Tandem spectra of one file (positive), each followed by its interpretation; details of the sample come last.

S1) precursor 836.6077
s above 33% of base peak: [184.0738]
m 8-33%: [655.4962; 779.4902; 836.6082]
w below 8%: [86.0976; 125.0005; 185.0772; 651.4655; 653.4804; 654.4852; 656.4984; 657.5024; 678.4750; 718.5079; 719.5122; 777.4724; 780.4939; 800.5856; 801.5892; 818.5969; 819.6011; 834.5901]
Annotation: A weak lead: PC 36:1;O3, C44H86NO11P, [M+H]+. This scan alone may not settle the call. Confidence 0.65. Retention time: 8.7 min.
Peak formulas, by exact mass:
  818.5969: C44H85NO10P+ (loss of H2O)
  836.6082: precursor

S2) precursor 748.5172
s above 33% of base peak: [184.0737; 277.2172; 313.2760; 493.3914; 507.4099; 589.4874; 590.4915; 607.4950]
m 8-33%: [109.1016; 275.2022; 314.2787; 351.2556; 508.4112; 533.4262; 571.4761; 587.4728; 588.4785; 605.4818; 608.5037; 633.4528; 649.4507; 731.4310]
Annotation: Best ion formula, uncertain: C39H75NO10P+. This scan alone may not settle the call. Confidence 0.70. Retention time: 8.8 min.
Peak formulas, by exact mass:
  109.1016: C8H13+
  275.2022: C18H27O2+
  277.2172: C18H29O2+
  493.3914: C30H53O5+
  571.4761: C37H63O4+
  607.4950: C37H67O6+

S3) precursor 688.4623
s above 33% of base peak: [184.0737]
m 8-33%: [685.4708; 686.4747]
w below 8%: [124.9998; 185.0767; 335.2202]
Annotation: A weak lead: PS 30:1, C36H68NO10P, [M+H-H2O]+. Confidence 0.68. Retention time: 9.0 min.

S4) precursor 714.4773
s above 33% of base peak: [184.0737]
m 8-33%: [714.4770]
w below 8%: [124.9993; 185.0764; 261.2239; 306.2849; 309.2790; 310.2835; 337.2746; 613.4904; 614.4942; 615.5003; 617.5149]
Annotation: Best ion formula, uncertain: C38H69NO9P+. Class: Glycerophospholipids. Confidence 0.72. Retention time: 9.1 min.

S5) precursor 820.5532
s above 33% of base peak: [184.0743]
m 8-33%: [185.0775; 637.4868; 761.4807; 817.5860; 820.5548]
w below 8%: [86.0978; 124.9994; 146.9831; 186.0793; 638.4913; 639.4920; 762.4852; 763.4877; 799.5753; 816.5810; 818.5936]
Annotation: Best ion formula, uncertain: C44H80NNaO9P+. This scan alone may not settle the call. Confidence 0.59. Retention time: 9.3 min.

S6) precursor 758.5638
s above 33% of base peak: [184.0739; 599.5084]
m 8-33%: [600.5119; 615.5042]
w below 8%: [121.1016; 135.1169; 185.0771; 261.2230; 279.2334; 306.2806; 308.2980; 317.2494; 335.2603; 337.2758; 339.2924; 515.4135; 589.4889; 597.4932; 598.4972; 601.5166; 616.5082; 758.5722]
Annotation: Ion C42H81NO8P+, likely [M+H]+ of C42H80NO8P; structure open. Class: Glycerophospholipids. Confidence 0.76. Retention time: 9.5 min.

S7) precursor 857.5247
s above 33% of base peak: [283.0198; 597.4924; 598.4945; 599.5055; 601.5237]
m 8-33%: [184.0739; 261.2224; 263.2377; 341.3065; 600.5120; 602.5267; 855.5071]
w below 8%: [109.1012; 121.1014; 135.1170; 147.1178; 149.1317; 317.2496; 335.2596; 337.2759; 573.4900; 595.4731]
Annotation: Probably PI 34:2, C43H79O13P, as [M+Na]+. This scan alone may not settle the call. Confidence 0.77. Retention time: 9.6 min.
Peak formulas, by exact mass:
  121.1014: C9H13+
  135.1170: C10H15+
  261.2224: C18H29O+
  263.2377: C18H31O+
  317.2496: C21H33O2+
  335.2596: C21H35O3+
  337.2759: C21H37O3+
  341.3065: C21H41O3+

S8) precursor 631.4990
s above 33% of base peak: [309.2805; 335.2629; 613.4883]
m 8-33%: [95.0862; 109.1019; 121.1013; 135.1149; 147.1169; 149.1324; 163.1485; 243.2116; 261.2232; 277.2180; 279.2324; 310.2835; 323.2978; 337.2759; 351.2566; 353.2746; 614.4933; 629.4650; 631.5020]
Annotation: Best ion formula, uncertain: C39H67O6+. Retention time: 9.7 min.
Peak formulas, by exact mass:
  95.0862: C7H11+
  109.1019: C8H13+
  121.1013: C9H13+
  135.1149: C10H15+
  147.1169: C11H15+
  149.1324: C11H17+
  163.1485: C12H19+
  243.2116: C18H27+
  261.2232: C18H29O+
  277.2180: C18H29O2+
  279.2324: C18H31O2+
  309.2805: C20H37O2+
  337.2759: C21H37O3+
  613.4883: C39H65O5+ (loss of H2O)

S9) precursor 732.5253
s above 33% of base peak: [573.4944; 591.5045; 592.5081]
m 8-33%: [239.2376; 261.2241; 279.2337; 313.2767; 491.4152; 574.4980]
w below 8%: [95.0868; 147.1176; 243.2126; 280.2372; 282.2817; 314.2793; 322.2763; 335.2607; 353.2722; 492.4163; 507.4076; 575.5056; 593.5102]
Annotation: The ion is C39H75NO9P+. Class: Glycerophospholipids. Confidence 0.97. Retention time: 10.1 min.
Peak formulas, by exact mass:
  95.0868: C7H11+
  147.1176: C11H15+
  239.2376: C16H31O+
  243.2126: C18H27+
  279.2337: C18H31O2+
  282.2817: C18H36NO+
  322.2763: C20H36NO2+
  507.4076: C31H55O5+
  575.5056: C37H67O4+

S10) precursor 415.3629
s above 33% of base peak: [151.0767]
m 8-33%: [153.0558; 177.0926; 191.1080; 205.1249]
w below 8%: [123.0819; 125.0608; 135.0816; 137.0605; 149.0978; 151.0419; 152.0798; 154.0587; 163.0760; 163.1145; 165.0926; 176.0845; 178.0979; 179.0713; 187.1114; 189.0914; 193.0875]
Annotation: Best ion formula, uncertain: C28H47O2+. Confidence 0.60. Retention time: 10.4 min.
Peak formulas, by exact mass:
  123.0819: C8H11O+
  137.0605: C8H9O2+
  151.0767: C9H11O2+
  163.0760: C10H11O2+
  177.0926: C11H13O2+
  191.1080: C12H15O2+
Candidates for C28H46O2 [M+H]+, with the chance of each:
  CC(C)=CCCC(C)CCCC(C)CCCC1(C)CCc2c(C)c(O)cc(C)c2O1: 0.19
  CC(C)=CCCC(C)CCCC(C)CCCC1(C)CCc2cc(O)c(C)c(C)c2O1: 0.18
  not listed: 0.63

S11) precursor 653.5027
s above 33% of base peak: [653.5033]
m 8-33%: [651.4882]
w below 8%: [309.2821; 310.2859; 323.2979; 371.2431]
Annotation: Ion C36H70NaO8+, likely [M+Na]+ of C36H70O8; structure open. Retention time: 10.4 min.

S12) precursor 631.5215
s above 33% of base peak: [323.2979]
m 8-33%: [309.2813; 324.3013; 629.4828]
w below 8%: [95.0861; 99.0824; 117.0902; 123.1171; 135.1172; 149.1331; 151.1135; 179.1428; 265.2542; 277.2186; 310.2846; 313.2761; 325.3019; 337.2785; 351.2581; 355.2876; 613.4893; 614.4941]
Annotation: Best ion formula, uncertain: C36H71O8+. This ion alone may not settle the call. Some main peaks are unassigned, so the spectrum may be mixed. Retention time: 10.4 min.

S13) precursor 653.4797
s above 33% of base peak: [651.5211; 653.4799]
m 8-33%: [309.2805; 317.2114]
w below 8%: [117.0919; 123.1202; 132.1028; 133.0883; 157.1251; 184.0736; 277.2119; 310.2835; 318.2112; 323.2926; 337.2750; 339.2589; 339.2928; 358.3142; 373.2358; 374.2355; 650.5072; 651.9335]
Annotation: Best ion formula, uncertain: C39H66NaO6+. This scan alone may not settle the call. Confidence 0.72. Retention time: 10.6 min.
Peak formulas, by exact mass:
  117.0919: C6H13O2+
  277.2119: C16H30NaO2+
  309.2805: C20H37O2+
  337.2750: C21H37O3+
  653.4799: precursor

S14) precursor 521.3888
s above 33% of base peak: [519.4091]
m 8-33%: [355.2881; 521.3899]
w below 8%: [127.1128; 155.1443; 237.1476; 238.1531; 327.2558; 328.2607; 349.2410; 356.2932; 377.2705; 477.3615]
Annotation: Best ion formula, uncertain: C32H54KN2O+. This ion alone may not settle the call. Some main peaks are unassigned, so the spectrum may be mixed. Retention time: 10.7 min.

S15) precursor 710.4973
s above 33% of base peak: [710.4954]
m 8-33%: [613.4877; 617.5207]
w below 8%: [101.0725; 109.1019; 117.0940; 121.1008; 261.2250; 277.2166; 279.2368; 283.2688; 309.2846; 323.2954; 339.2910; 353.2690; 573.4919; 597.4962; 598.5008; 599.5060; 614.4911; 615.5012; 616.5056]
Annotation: Best ion formula, uncertain: C36H73NO10P+. Confidence 0.59. Retention time: 10.9 min.
Peak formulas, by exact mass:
  109.1019: C8H13+
  121.1008: C9H13+
  277.2166: C18H29O2+
  323.2954: C21H39O2+
  353.2690: C21H37O4+
  710.4954: precursor

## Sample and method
Source given for the study: food metagenome
Instrument: maXis
Setting: solid material, frozen
Food category: food_source_complex
Material: PowerBar
Method: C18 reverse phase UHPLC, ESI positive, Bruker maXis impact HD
Extract: ethanol-water (19:1)
Dataset: GFOP - Food - Beverage - Data set 1
Tags: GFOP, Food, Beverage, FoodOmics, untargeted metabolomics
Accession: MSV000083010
